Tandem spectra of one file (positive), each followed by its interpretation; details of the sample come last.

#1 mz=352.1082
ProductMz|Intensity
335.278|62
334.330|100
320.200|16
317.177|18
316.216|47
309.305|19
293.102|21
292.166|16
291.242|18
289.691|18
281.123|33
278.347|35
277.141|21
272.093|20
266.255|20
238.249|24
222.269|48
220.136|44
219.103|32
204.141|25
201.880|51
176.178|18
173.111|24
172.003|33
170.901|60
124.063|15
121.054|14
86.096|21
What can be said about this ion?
Composition C17H19N3NaO2S+; not identified further. This ion alone may not settle the call. tR 3.3 min.

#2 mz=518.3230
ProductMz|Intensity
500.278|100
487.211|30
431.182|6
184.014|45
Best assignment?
Composition C26H49NO7P+; not identified further. This scan alone may not settle the call. Some main peaks are unassigned, so the spectrum may be mixed. tR 6.0 min.

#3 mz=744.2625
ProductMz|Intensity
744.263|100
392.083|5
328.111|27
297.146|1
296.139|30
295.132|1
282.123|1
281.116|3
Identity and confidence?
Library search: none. Candidate ion formulas, none certain: C38H43NNaO13+ 0.16. tR 6.8 min.

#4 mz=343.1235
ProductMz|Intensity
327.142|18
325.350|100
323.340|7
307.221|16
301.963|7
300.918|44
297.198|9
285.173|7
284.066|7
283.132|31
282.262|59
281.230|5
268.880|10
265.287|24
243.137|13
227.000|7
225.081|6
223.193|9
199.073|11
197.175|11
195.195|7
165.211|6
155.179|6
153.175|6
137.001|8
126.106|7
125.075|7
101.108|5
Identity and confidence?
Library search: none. No confident formula. Fragments with one fitting formula: 101.108 C5H13N2+. tR 8.3 min.

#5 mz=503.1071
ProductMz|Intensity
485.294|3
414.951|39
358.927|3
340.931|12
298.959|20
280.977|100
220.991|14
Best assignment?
Likely inorganic or metal-containing ion. tR 11.1 min.

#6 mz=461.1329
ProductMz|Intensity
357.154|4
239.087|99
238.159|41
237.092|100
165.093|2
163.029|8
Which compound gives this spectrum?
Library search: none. Candidate ion formulas, none certain: C17H25N4O9S+ 0.11. tR 12.1 min.

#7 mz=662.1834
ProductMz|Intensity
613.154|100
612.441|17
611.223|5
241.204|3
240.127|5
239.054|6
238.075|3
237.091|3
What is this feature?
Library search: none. Candidate ion formulas, none certain: C29H37KNO14+ 0.08. tR 16.5 min.

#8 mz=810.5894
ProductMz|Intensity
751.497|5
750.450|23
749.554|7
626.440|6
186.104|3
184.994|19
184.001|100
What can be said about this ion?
Ion formula probably C46H83NO8P+. What was isolated is the M+2 isotope of that ion. tR 19.1 min.

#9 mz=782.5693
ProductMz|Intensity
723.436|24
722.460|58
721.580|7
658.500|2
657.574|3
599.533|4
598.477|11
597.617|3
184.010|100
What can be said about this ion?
Ion formula probably C44H81NO8P+. This scan alone may not settle the call. tR 19.9 min.

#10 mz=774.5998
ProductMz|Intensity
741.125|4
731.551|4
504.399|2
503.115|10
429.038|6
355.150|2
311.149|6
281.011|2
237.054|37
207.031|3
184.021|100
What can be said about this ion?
Ion formula probably C43H85NO8P+. tR 21.0 min.

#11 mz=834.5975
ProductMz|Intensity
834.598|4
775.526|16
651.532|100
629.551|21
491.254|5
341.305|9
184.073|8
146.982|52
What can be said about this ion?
Ion formula probably C46H86NNaO8P+. Class: Glycerophospholipids. tR 21.8 min.
Peak formulas, by exact mass: 834.598 C46H86NNaO8P+ precursor | 775.526 C43H77NaO8P+ | 629.551 C41H73O4+ | 491.254 C25H41NaO6P+ | 341.305 C21H41O3+ | 146.982 C2H5NaO4P+

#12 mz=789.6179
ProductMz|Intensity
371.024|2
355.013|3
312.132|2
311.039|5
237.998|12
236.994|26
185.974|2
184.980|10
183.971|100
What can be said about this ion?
Ion formula probably C44H87NO8P+. What was isolated is the M+1 isotope of that ion. tR 22.3 min.

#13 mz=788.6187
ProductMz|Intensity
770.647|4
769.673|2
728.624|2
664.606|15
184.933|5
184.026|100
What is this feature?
Ion formula probably C44H87NO8P+. This scan alone may not settle the call. Some main peaks are unassigned, so the spectrum may be mixed. tR 22.8 min.

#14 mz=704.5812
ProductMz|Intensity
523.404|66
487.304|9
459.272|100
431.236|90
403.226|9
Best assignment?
Composition C43H78NO6+; not identified further. This scan alone may not settle the call. Some main peaks are unassigned, so the spectrum may be mixed. tR 24.2 min.

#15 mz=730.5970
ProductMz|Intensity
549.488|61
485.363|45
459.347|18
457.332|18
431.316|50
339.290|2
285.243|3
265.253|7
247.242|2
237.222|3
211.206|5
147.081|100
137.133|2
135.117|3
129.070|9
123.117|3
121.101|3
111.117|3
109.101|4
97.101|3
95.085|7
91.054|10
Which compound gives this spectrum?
Likely formula C45H76O6 ([M+NH4]+, ion C45H80NO6+). Class: Glycerolipids. tR 24.2 min.
Ranked candidates for C45H76O6 [M+NH4]+: 0.10 CCCCCCCCC=CCCCCCCCC(=O)OCC(COC(=O)CCCCCCCCCCCCC)OC(=O)CCCc1ccccc1 (in silico) | 0.05 CCCCCCCCC=CCCCCCCCC(=O)OC(COC(=O)CCCCCCCCCCCCC)COC(=O)CCCc1ccccc1 (in silico) | 0.85 not listed
Peak formulas, by exact mass: 549.488 C35H65O4+ | 485.363 C31H49O4+ | 459.347 C29H47O4+ | 457.332 C29H45O4+ | 431.316 C27H43O4+ | 265.253 C18H33O+ | 211.206 C14H27O+ | 147.081 C10H11O+ | 129.070 C10H9+ | 109.101 C8H13+ | 95.085 C7H11+ | 91.054 C7H7+

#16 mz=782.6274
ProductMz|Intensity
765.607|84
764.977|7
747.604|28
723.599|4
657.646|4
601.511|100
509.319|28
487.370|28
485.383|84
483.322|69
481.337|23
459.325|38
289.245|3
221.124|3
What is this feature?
Composition C49H84NO6+; not identified further. This scan alone may not settle the call. tR 24.6 min.

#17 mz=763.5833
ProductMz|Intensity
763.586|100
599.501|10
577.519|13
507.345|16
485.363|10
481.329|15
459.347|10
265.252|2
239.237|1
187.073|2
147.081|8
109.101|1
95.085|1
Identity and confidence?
Likely formula C47H80O6 ([M+Na]+, ion C47H80NaO6+). Class: Glycerolipids. This ion alone may not settle the call. tR 25.0 min.
Peak formulas, by exact mass: 763.586 C47H80NaO6+ precursor | 577.519 C37H69O4+ | 507.345 C31H48NaO4+ | 485.363 C31H49O4+ | 459.347 C29H47O4+ | 265.252 C18H33O+ | 239.237 C16H31O+ | 187.073 C10H12NaO2+ | 147.081 C10H11O+ | 109.101 C8H13+ | 95.085 C7H11+

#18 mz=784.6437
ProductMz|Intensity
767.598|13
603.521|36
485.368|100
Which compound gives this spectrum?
Ion formula probably C49H86NO6+. tR 25.0 min.

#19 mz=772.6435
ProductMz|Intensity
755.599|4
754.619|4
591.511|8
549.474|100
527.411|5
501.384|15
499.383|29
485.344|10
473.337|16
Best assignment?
Ion formula probably C48H86NO6+. This scan alone may not settle the call. tR 25.3 min.
Peak formulas, by exact mass: 549.474 C34H63NO4+• | 527.411 C34H55O4+

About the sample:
Organism or sample type: Homo sapiens
Acquired on: LTQ Velos ETD
Material: blood plasma
Method: LC-MS/MS lipidomics positive mode
Clinical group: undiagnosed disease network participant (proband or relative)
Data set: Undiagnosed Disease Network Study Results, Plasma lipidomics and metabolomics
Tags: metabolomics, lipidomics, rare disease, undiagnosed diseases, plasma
